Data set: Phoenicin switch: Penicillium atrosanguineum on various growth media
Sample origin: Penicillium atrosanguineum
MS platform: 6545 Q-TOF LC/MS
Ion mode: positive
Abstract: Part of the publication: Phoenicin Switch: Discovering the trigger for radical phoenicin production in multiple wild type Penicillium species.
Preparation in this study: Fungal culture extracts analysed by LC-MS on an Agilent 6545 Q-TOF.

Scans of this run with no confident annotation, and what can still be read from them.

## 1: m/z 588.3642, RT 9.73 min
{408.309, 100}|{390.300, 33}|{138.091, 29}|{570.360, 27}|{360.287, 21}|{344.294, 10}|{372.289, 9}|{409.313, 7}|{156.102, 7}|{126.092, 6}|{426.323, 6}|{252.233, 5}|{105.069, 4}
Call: Low-mass fragments fit 156.102 C8H14NO2+, 126.092 C7H12NO+.

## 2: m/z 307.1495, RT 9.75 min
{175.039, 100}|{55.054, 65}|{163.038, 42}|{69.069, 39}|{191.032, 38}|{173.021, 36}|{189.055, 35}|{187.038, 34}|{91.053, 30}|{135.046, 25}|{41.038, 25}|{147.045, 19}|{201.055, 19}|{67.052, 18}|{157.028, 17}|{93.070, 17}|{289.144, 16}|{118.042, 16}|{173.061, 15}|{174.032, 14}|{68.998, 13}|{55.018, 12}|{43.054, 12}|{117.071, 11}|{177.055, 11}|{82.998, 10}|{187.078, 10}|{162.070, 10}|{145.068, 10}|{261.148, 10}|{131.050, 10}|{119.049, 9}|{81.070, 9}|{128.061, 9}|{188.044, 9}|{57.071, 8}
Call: Low-mass fragments fit 117.071 C9H9+, 93.070 C7H9+, 91.053 C7H7+, 81.070 C6H9+, 69.069 C5H9+, 57.071 C4H9+, 55.054 C4H7+, 55.018 C3H3O+, 43.054 C3H7+, 41.038 C3H5+. Often a marker: 91.053 (benzyl or tropylium); isomers are possible.

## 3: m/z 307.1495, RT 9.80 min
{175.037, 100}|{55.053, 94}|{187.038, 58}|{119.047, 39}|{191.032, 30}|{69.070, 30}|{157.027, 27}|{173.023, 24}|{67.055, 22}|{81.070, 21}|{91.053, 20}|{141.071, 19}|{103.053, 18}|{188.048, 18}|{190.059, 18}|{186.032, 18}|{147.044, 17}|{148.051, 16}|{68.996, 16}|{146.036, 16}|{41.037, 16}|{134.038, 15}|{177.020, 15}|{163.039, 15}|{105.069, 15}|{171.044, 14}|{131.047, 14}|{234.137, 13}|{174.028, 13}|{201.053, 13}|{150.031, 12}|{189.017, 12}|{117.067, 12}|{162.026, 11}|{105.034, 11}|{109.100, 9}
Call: Ion formula probably C15H24NaO5+. This spectrum alone may not be enough to confirm it.
Fragment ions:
- 55.053 C4H7+
- 67.055 C5H7+
- 68.996 C3HO2+
- 69.070 C5H9+
- 81.070 C6H9+
- 105.034 C7H5O+
- 105.069 C8H9+
- 119.047 C6H8NaO+ loss of C9H16O4
- 131.047 C7H8NaO+ loss of C8H16O4
- 146.036 C9H6O2+•
- 147.044 C9H7O2+ loss of C6H17NaO3
- 148.051 C9H8O2+•
- 150.031 C8H6O3+•
- 163.039 C9H7O3+ loss of C6H17NaO2
- 175.037 C8H8NaO3+ loss of C7H16O2
- 190.059 C9H11NaO3+•
- 191.032 C8H8NaO4+ loss of C7H16O

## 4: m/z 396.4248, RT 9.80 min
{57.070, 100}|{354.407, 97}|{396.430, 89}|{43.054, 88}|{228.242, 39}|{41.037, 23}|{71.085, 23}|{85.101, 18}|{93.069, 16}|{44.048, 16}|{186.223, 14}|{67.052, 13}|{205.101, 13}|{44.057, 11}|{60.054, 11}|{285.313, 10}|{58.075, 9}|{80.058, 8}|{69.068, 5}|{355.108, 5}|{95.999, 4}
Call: Low-mass fragments fit 85.101 C6H13+, 71.085 C5H11+, 57.070 C4H9+, 43.054 C3H7+.

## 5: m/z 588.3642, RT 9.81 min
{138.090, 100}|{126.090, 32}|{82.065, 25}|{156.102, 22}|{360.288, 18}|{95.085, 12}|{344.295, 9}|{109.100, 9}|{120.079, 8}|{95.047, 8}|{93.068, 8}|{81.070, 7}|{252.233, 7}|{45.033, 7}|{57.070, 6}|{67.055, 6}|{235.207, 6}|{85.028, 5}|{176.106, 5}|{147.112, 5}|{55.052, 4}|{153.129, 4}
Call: Low-mass fragments fit 156.102 C8H14NO2+, 95.085 C7H11+, 85.028 C4H5O2+, 82.065 C5H8N+, 81.070 C6H9+, 67.055 C5H7+, 57.070 C4H9+, 45.033 C2H5O+.

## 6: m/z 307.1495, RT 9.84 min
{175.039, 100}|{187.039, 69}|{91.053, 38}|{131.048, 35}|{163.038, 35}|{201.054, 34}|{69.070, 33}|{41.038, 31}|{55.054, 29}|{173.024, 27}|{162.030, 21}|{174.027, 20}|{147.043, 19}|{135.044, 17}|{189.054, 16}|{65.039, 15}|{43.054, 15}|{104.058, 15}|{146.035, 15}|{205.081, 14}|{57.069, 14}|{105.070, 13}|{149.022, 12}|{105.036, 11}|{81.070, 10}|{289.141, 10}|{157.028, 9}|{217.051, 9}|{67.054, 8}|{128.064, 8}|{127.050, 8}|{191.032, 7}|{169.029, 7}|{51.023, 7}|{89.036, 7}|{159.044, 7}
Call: Low-mass fragments fit 127.050 C5H7N2O2+, 105.070 C8H9+, 81.070 C6H9+, 69.070 C5H9+, 67.054 C5H7+, 65.039 C5H5+, 55.054 C4H7+, 51.023 C4H3+, 43.054 C3H7+, 41.038 C3H5+.

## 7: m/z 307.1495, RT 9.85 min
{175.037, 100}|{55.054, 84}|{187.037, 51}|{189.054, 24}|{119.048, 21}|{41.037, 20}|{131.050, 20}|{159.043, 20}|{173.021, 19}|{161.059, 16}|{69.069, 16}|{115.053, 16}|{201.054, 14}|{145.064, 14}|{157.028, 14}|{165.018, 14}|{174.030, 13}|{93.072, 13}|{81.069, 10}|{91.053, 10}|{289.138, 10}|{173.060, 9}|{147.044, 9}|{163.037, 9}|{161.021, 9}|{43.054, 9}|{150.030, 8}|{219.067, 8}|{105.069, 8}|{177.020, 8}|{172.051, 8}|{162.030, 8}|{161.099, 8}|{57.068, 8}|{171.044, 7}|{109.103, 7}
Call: Ion formula probably C15H24NaO5+. This spectrum alone may not be enough to confirm it.
Fragment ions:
- 43.054 C3H7+
- 55.054 C4H7+
- 69.069 C5H9+
- 81.069 C6H9+
- 105.069 C8H9+
- 115.053 C9H7+ loss of C6H17NaO5
- 119.048 C8H7O+ loss of C7H17NaO4
- 145.064 C10H9O+ loss of C5H15NaO4
- 147.044 C9H7O2+ loss of C6H17NaO3
- 159.043 C10H7O2+ loss of C5H17NaO3
- 161.021 C7H6NaO3+ loss of C8H18O2
- 161.059 C10H9O2+ loss of C5H15NaO3
- 175.037 C8H8NaO3+ loss of C7H16O2

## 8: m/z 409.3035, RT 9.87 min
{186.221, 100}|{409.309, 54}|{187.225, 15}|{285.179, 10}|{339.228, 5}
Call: Candidate ion formulas, none certain: C23H41N2O4+ (59% of fragment height).

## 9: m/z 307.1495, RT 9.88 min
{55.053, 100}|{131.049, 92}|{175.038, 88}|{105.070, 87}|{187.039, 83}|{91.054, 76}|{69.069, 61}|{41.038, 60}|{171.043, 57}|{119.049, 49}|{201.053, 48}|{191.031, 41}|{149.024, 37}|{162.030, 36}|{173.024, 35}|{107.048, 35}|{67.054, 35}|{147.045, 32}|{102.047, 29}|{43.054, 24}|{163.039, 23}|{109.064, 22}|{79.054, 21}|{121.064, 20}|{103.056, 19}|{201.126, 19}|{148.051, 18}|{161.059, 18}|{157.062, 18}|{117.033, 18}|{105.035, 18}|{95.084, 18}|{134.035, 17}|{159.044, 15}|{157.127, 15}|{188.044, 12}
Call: Low-mass fragments fit 105.070 C8H9+, 91.054 C7H7+, 79.054 C6H7+, 67.054 C5H7+, 55.053 C4H7+, 43.054 C3H7+, 41.038 C3H5+. Often a marker: 91.054 (benzyl or tropylium); isomers are possible.

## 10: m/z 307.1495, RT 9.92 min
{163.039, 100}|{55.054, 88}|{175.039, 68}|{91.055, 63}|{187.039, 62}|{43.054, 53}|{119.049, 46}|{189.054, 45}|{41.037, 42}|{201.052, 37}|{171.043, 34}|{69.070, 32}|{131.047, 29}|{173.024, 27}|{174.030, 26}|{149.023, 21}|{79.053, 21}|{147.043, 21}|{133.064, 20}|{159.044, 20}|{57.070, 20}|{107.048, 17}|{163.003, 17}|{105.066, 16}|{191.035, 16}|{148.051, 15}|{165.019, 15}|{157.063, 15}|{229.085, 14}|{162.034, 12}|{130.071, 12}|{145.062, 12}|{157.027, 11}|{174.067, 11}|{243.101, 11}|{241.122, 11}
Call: Low-mass fragments fit 91.055 C7H7+, 69.070 C5H9+, 57.070 C4H9+, 55.054 C4H7+, 43.054 C3H7+. Often a marker: 91.055 (benzyl or tropylium); isomers are possible.

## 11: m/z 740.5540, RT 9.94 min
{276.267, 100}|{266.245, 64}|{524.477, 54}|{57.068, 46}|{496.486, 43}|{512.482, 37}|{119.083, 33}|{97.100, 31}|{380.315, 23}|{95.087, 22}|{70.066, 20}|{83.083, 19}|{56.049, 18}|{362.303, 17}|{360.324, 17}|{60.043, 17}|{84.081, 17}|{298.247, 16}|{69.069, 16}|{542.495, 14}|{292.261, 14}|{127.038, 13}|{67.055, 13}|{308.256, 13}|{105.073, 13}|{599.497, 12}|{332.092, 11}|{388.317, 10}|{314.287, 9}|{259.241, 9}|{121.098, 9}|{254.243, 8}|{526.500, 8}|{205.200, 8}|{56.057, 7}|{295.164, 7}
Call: Low-mass fragments fit 84.081 C5H10N+, 70.066 C4H8N+, 69.069 C5H9+, 67.055 C5H7+, 56.049 C3H6N+. Often a marker: 84.081 (lysine or pipecolate immonium), 70.066 (proline immonium); isomers are possible.

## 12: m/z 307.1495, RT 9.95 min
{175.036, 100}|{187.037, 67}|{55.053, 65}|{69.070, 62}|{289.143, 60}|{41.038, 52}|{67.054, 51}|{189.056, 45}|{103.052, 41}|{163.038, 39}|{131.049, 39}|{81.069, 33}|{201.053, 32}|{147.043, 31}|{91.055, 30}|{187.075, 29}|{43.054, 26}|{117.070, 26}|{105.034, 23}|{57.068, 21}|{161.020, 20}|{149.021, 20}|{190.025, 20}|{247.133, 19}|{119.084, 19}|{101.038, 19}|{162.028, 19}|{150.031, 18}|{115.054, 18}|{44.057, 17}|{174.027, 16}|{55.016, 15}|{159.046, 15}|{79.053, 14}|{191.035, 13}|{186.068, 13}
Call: Ion formula probably C15H24NaO5+. This spectrum alone may not be enough to confirm it.
Fragment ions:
- 41.038 C3H5+
- 43.054 C3H7+
- 55.016 CH4NaO+
- 55.053 C4H7+
- 67.054 C5H7+
- 69.070 C5H9+
- 79.053 C6H7+
- 81.069 C6H9+
- 91.055 C7H7+
- 101.038 C8H5+
- 105.034 C7H5O+
- 115.054 C9H7+ loss of C6H17NaO5
- 117.070 C9H9+ loss of C6H15NaO5
- 131.049 C9H7O+ loss of C6H17NaO4
- 147.043 C9H7O2+ loss of C6H17NaO3
- 149.021 C6H6NaO3+ loss of C9H18O2
- 150.031 C8H6O3+•
- 161.020 C7H6NaO3+ loss of C8H18O2
- 162.028 C7H7NaO3+•
- 163.038 C9H7O3+ loss of C6H17NaO2
- 175.036 C8H8NaO3+ loss of C7H16O2
- 187.075 C12H11O2+ loss of C3H13NaO3
- 247.133 C15H19O3+ loss of H5NaO2

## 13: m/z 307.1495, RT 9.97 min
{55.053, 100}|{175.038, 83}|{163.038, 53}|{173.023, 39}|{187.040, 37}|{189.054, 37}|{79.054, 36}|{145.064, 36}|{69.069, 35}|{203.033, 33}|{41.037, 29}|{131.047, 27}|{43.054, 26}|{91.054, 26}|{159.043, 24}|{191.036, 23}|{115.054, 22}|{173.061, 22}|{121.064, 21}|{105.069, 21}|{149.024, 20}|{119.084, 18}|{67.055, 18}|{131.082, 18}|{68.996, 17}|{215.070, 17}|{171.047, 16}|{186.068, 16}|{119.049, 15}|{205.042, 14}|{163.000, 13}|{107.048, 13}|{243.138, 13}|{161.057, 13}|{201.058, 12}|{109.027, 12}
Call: Low-mass fragments fit 115.054 C9H7+, 91.054 C7H7+, 79.054 C6H7+, 69.069 C5H9+, 67.055 C5H7+, 55.053 C4H7+, 43.054 C3H7+, 41.037 C3H5+. Often a marker: 91.054 (benzyl or tropylium); isomers are possible.

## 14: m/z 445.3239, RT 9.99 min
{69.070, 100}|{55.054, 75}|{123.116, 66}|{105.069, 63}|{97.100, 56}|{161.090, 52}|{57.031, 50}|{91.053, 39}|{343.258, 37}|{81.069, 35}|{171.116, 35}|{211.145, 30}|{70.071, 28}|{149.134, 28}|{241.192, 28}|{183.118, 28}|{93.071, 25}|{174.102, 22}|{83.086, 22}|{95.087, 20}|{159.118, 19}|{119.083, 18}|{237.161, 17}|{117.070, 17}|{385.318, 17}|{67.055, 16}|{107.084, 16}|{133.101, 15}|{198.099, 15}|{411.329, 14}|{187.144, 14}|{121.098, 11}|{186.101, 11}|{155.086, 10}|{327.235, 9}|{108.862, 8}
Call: Low-mass fragments fit 159.118 C12H15+, 133.101 C10H13+, 123.116 C9H15+, 117.070 C9H9+, 105.069 C8H9+, 97.100 C7H13+, 93.071 C7H9+, 91.053 C7H7+, 83.086 C6H11+, 81.069 C6H9+, 69.070 C5H9+, 67.055 C5H7+, 55.054 C4H7+. Often a marker: 91.053 (benzyl or tropylium); isomers are possible.

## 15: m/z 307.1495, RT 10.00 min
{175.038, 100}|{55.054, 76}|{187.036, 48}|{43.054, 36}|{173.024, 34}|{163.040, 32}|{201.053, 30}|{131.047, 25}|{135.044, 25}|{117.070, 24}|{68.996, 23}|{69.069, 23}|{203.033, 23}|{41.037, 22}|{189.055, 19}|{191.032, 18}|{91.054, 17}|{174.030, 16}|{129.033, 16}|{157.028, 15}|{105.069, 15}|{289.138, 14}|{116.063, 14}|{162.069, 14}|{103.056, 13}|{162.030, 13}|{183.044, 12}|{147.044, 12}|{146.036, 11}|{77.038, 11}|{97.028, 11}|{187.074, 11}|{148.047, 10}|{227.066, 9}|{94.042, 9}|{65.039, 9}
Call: Losses from the precursor: H2O to 289.138. Low-mass fragments fit 117.070 C9H9+, 105.069 C8H9+, 91.054 C7H7+, 77.038 C6H5+, 69.069 C5H9+, 65.039 C5H5+, 55.054 C4H7+, 43.054 C3H7+. Often a marker: 91.054 (benzyl or tropylium); isomers are possible.

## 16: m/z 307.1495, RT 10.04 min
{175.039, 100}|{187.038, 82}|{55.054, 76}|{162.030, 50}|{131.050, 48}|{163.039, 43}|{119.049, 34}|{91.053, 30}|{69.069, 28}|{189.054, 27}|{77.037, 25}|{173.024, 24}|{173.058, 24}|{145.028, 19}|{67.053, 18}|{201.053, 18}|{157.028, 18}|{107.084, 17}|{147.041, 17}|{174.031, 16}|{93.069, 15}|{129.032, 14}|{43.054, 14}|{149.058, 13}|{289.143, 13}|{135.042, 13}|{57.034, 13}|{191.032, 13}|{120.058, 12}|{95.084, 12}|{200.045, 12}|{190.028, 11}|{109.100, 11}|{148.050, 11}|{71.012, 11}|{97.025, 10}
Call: Low-mass fragments fit 71.012 C3H3O2+, 69.069 C5H9+, 57.034 C3H5O+, 55.054 C4H7+, 43.054 C3H7+.
